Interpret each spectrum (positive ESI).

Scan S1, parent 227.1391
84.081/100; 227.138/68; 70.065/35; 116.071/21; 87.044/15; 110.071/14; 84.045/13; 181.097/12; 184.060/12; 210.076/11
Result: Likely formula C11H18N2O3 ([M+H]+, ion C11H19N2O3+). Class: Carboxylic acids and derivatives. (p = 0.82). Eluted at 26 s.
Fragment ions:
- m/z 70.065 C4H8N+
- m/z 84.045 C4H6NO+
- m/z 84.081 C5H10N+
- m/z 87.044 C4H7O2+
- m/z 116.071 C5H10NO2+
- m/z 181.097 C9H13N2O2+ loss of C2H6O
- m/z 227.138 precursor
Ranked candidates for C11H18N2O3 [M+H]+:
- 1-(piperidine-2-carbonyl)pyrrolidine-2-carboxylic acid, O=C(O)C1CCCN1C(=O)C1CCCCN1: 7%
- NC1(C(=O)N2CCCC2C(=O)O)CCCC1: 3%
- not listed: 90%

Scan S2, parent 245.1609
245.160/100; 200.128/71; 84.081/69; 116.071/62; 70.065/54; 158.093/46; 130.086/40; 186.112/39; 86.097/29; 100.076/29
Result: Likely formula C10H20N4O3 ([M+H]+, ion C10H21N4O3+). Class: Carboxylic acids and derivatives. (p = 0.84). Eluted at 27 s.
Fragment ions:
- m/z 70.065 C4H8N+
- m/z 84.081 C5H10N+
- m/z 86.097 C5H12N+
- m/z 100.076 C5H10NO+
- m/z 116.071 C5H10NO2+
- m/z 130.086 C6H12NO2+
- m/z 158.093 C6H12N3O2+ loss of C4H9NO
- m/z 186.112 C9H16NO3+ loss of CH5N3
- m/z 245.160 precursor

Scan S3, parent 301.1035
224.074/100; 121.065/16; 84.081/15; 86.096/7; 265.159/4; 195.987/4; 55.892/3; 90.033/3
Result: Tentative formulas, best first: C13H21N2O2S2+ (72% of fragment height). Top candidate: [M+H]+ of C13H20N2O2S2. Under C13H21N2O2S2+: peaks explained: 224.074 C11H14NO2S+, 121.065 C8H9O+, 86.096 C5H12N+, 84.081 C5H10N+. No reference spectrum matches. Eluted at 129 s.

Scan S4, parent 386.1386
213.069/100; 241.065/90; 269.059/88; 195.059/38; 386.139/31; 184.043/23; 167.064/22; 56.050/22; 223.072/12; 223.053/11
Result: Small ions: 56.050 C3H6N+. Formula: undetermined. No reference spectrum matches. Eluted at 135 s.

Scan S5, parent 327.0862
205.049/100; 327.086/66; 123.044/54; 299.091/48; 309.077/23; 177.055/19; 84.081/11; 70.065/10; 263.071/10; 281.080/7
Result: Losses from the precursor: CO to 299.091. Small ions: 123.044 C7H7O2+, 84.081 C5H10N+, 70.065 C4H8N+. Formula: undetermined. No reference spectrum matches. Eluted at 167 s.

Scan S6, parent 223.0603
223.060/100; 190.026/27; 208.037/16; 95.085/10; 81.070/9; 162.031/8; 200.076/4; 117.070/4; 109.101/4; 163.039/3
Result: [M+H]+ of C11H10O5; a weak lead is Fraxidin, COc1cc2ccc(=O)oc2c(O)c1OC or something close to it. (p = 0.64). Eluted at 187 s.
Fragment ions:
- m/z 117.070 C9H9+
- m/z 162.031 C9H6O3+•
- m/z 163.039 C9H7O3+ loss of C2H4O2
- m/z 190.026 C10H6O4+•
- m/z 208.037 C10H8O5+•
- m/z 223.060 precursor
Ranked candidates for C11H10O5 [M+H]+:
- Fraxidin, COc1cc2ccc(=O)oc2c(O)c1OC: 26%
- Isofraxidin, COc1cc2ccc(=O)oc2c(OC)c1O: 5%
- 6-hydroxy-7,8-dimethoxycoumarin, COc1c(O)cc2ccc(=O)oc2c1OC: 3%
- not listed: 66%

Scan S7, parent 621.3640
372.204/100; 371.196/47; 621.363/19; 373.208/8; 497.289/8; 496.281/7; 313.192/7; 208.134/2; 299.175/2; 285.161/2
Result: Likely formula C35H48N4O6 ([M+H]+, ion C35H49N4O6+). Class: Tetrapyrroles and derivatives. (p = 0.82). Eluted at 263 s.
Fragment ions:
- m/z 313.192 C19H25N2O2+
- m/z 371.196 C21H27N2O4+
- m/z 372.204 C21H28N2O4+•
- m/z 496.281 C28H38N3O5+
- m/z 497.289 C30H41O6+
- m/z 621.363 precursor
Ranked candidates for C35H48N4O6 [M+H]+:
- CCC1=C(C)C(Cc2[nH]c(C=C3N=C(CC4NC(=O)C(C)C4CC)C(C)=C3CCC(=O)OC)c(CCC(=O)OC)c2C)NC1=O (in silico): 18%
- not listed: 82%

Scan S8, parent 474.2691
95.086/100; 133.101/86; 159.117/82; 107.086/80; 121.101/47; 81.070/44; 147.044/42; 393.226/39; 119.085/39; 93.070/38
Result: Ion formula probably C23H40NO9+. (p = 0.75). Eluted at 275 s.
Fragment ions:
- m/z 81.070 C6H9+
- m/z 93.070 C7H9+
- m/z 95.086 C7H11+
- m/z 107.086 C8H11+
- m/z 119.085 C9H11+
- m/z 121.101 C9H13+
- m/z 133.101 C10H13+
- m/z 147.044 C9H7O2+
- m/z 159.117 C12H15+
- m/z 393.226 C22H33O6+ loss of CH7NO3

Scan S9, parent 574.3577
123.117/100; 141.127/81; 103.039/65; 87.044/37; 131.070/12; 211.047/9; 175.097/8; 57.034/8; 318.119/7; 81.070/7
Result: Tentative formulas, best first: C29H52NO10+ (95% of fragment height). Under C29H52NO10+: fragments: 318.119 C13H20NO8+, 175.097 C8H15O4+, 141.127 C9H17O+, 131.070 C6H11O3+, 123.117 C9H15+, 103.039 C4H7O3+, 87.044 C4H7O2+, 81.070 C6H9+, 57.034 C3H5O+. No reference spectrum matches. Eluted at 325 s.

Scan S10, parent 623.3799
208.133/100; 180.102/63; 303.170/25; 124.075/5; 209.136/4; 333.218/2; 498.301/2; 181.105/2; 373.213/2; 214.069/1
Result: Tentative formulas, best first: C35H51N4O6+ (94% of fragment height). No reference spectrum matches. Eluted at 344 s.

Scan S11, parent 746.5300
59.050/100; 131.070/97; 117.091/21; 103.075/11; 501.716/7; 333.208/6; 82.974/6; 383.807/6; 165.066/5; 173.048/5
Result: Tentative formulas, best first: C38H78NNaO9P+ (75% of fragment height). Top candidate: [M+Na]+ of C38H78NO9P. Under C38H78NNaO9P+: assigned ions: 131.070 C6H11O3+, 117.091 C6H13O2+, 103.075 C5H11O2+, 82.974 CNaO3+, 59.050 C3H7O+. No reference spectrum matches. Eluted at 352 s.

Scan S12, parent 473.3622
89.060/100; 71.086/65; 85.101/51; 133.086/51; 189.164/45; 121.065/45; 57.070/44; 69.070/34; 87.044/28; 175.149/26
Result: Likely formula C30H48O4 ([M+H]+, ion C30H49O4+). Class: Prenol lipids. (p = 1.00). Eluted at 403 s.
Fragment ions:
- m/z 57.070 C4H9+
- m/z 69.070 C5H9+
- m/z 71.086 C5H11+
- m/z 85.101 C6H13+
- m/z 87.044 C4H7O2+
- m/z 121.065 C8H9O+
- m/z 175.149 C13H19+
- m/z 189.164 C14H21+
Ranked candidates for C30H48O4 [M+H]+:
- Maslinic acid, CC1(C)CCC2(C(=O)O)CCC3(C)C(=CCC4C5(C)CC(O)C(O)C(C)(C)C5CCC43C)C2C1: 30%
- Corosolic acid, CC1CCC2(C(=O)O)CCC3(C)C(=CCC4C5(C)CC(O)C(O)C(C)(C)C5CCC43C)C2C1C: 15%
- Hederagenin, CC1(C)CCC2(C(=O)O)CCC3(C)C(=CCC4C5(C)CCC(O)C(C)(CO)C5CCC43C)C2C1: 12%
- 24-hydroxyursolic acid, CC1CCC2(C(=O)O)CCC3(C)C(=CCC4C5(C)CCC(O)C(C)(CO)C5CCC43C)C2C1C: 9%
- Pomolic acid, CC1CCC2(C(=O)O)CCC3(C)C(=CCC4C5(C)CCC(O)C(C)(C)C5CCC43C)C2C1(C)O: 5%
- not listed: 29%

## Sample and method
Organism: Mus musculus
Mass spectrometer: Q Exactive
Sleep: ad libitum
Method: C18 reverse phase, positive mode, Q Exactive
Treatment: MV
Material: stool
Extract: methanol-water (1:1)
Latitude and longitude as deposited: 42.06 N, 87.67 W
Strain: C57BL/6N
Time: surgery
Project: ONR Primary - Stool
